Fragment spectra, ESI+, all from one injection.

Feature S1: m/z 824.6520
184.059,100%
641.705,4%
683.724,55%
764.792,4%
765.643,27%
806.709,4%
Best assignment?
Ion formula probably C48H91NO7P+. A better scan would help confirm this. Observed at 61.7 min.

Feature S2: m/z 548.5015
419.416,5%
475.436,100% C31H57NO2+•
529.679,5%
530.721,18%
531.571,17%
Annotation?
Likely the lipid Cer 35:3;O2 (C35H65NO3, [M+H]+). A better scan would help confirm this. Estimated probability 0.73. Observed at 61.8 min.

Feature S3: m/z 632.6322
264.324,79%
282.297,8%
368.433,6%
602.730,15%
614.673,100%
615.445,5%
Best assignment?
Ion formula C42H82NO2+; adduct and structure open. A better scan would help confirm this. Much of the strong signal is not assigned to this ion. Observed at 61.5 min.

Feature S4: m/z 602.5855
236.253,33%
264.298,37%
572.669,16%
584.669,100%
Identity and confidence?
Ion formula C40H76NO2+; adduct and structure open. A better scan would help confirm this. Much of the strong signal is not assigned to this ion. Observed at 61.5 min.

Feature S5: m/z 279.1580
149.023,100% C8H5O3+ (C8H18O lost)
What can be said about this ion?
Tentatively Dibutyl phthalate, CCCCOC(=O)c1ccccc1C(=O)OCCCC or a related isomer (C16H22O4, [M+H]+). Class: Benzene and substituted derivatives. Estimated probability 0.52. Observed at 62.0 min.
Ranked candidates for C16H22O4 [M+H]+: Dibutyl phthalate, CCCCOC(=O)c1ccccc1C(=O)OCCCC, p=0.52; Diisobutyl phthalate, CC(C)COC(=O)c1ccccc1C(=O)OCC(C)C, p=0.07; MEHP, CCCCC(CC)COC(=O)c1ccccc1C(=O)O, p=0.05; other, p=0.36

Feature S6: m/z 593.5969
310.287,64%
310.975,4%
327.374,100% C21H47N2+
575.682,38%
576.702,5%
What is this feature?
Likely CCCCCCCCCCCCCCCCCC(=O)NCCNC(=O)CCCCCCCCCCCCCCCCC or a close isomer (C38H76N2O2, [M+H]+). Class: Fatty Acyls. A better scan would help confirm this. Estimated probability 0.71. Observed at 62.3 min.
Ranked candidates for C38H76N2O2 [M+H]+: CCCCCCCCCCCCCCCCCC(=O)NCCNC(=O)CCCCCCCCCCCCCCCCC, p=0.71; other, p=0.29

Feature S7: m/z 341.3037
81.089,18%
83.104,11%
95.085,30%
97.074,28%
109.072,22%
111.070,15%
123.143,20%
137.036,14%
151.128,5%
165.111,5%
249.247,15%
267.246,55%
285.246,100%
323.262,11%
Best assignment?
Ion formula probably C21H41O3+. Much of the strong signal is not assigned to this ion. Observed at 61.5 min.

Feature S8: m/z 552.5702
95.085,30% C7H11+
97.101,13% C7H13+
109.101,21% C8H13+
123.117,12% C9H15+
253.252,25% C17H33O+
267.268,20% C18H35O+
268.299,54% C18H38N+
284.295,8% C18H38NO+
286.310,17% C18H40NO+
296.330,100% C20H42N+
300.325,16% C19H42NO+
496.269,14%
534.547,30%
534.611,27%
Identity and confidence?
Likely formula C36H73NO2 ([M+H]+, ion C36H74NO2+). Estimated probability 0.74. Observed at 62.0 min.
Ranked candidates for C36H73NO2 [M+H]+: N-(1-hydroxyoctadecan-2-yl)octadecanamide, CCCCCCCCCCCCCCCCCC(=O)NC(CO)CCCCCCCCCCCCCCCC, p=0.06; N-hydroxy-N-octadecyloctadecanamide, CCCCCCCCCCCCCCCCCCN(O)C(=O)CCCCCCCCCCCCCCCCC, p=0.05; other, p=0.89

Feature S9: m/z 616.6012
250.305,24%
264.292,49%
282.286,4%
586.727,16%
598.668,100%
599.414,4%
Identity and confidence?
Ion formula C41H78NO2+; adduct and structure open. A better scan would help confirm this. Much of the strong signal is not assigned to this ion. Observed at 62.4 min.

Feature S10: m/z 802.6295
184.028,100% C8H9O3P+•
184.906,8%
660.726,7%
661.714,57%
678.712,7%
759.646,23%
784.811,12%
Identity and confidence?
Ion formula probably C45H89NO8P+. A better scan would help confirm this. Estimated probability 0.69. Observed at 61.7 min.

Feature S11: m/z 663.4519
495.264,63% C30H40O4P+ (C12H24 lost)
551.327,100% C34H48O4P+ (C8H16 lost)
607.390,60% C38H56O4P+ (C4H8 lost)
663.452,17% C42H64O4P+ (precursor)
Annotation?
Likely Tris(2,4-di-tert-butylphenyl)phosphate, CC(C)(C)c1ccc(OP(=O)(Oc2ccc(C(C)(C)C)cc2C(C)(C)C)Oc2ccc(C(C)(C)C)cc2C(C)(C)C)c(C(C)(C)C)c1 or a close isomer (C42H63O4P, [M+H]+). Class: Organic phosphoric acids and derivatives. Estimated probability 0.75. Observed at 62.3 min.
Ranked candidates for C42H63O4P [M+H]+: Tris(2,4-di-tert-butylphenyl)phosphate, CC(C)(C)c1ccc(OP(=O)(Oc2ccc(C(C)(C)C)cc2C(C)(C)C)Oc2ccc(C(C)(C)C)cc2C(C)(C)C)c(C(C)(C)C)c1, p=0.40; tris(3,5-ditert-butylphenyl) phosphate, CC(C)(C)c1cc(OP(=O)(Oc2cc(C(C)(C)C)cc(C(C)(C)C)c2)Oc2cc(C(C)(C)C)cc(C(C)(C)C)c2)cc(C(C)(C)C)c1, p=0.04; other, p=0.56

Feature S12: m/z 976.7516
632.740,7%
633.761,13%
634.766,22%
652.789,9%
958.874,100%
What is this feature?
Ion formula probably C54H104NO13+. What was isolated is the M+2 isotope of that ion. Observed at 62.0 min.

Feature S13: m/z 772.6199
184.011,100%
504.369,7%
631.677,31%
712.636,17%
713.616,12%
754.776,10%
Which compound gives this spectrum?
Ion formula probably C44H87NO7P+. A better scan would help confirm this. Observed at 61.9 min.

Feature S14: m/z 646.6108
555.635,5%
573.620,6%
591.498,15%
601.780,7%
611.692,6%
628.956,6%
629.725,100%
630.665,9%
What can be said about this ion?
Ion formula probably C42H80NO3+. A better scan would help confirm this. Much of the strong signal is not assigned to this ion. Observed at 61.8 min.

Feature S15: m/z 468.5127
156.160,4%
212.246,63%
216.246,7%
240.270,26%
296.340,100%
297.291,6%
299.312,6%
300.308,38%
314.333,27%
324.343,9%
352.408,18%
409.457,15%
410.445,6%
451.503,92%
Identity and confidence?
Ion formula probably C31H66NO+. A better scan would help confirm this. Observed at 62.3 min.

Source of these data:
Organism: Homo sapiens
Mass spectrometer: LTQ Orbitrap Velos
Preparation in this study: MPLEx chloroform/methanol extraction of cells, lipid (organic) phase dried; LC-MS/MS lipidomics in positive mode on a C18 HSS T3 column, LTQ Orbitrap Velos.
Sample metadata: method: lipidomics LC-MS/MS, HSST3 column, positive mode; time: 24 h; treatment: mock infection (control); material: primary lung fibroblasts
Data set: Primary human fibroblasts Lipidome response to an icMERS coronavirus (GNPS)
